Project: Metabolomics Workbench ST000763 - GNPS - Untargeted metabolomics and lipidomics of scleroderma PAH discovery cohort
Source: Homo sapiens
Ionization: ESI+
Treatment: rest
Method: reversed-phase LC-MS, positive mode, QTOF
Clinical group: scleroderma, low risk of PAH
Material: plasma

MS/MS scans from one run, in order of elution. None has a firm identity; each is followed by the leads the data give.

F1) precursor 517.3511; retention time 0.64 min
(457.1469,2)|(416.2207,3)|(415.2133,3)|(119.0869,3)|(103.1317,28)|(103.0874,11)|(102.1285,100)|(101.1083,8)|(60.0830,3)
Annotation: Low-mass fragments fit 103.0874 C4H11N2O+, 102.1285 C6H16N+, 101.1083 C5H13N2+.

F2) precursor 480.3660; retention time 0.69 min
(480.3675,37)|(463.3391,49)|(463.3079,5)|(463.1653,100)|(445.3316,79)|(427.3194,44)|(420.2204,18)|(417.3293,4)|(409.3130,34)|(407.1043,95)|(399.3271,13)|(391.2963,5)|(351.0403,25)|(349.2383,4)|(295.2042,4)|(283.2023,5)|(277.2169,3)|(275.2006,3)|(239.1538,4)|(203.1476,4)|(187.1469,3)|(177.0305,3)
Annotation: Tentative composition C28H50NO5+. This scan alone may not settle the call.

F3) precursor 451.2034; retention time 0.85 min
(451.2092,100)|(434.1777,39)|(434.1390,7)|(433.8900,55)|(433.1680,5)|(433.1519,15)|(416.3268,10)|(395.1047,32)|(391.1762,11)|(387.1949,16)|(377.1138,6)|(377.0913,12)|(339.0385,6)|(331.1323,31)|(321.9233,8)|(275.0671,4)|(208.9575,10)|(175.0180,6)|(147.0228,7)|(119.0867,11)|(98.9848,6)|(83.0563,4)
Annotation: Losses from the precursor: NH3 to 434.1777. Low-mass fragments fit 119.0867 C9H11+.
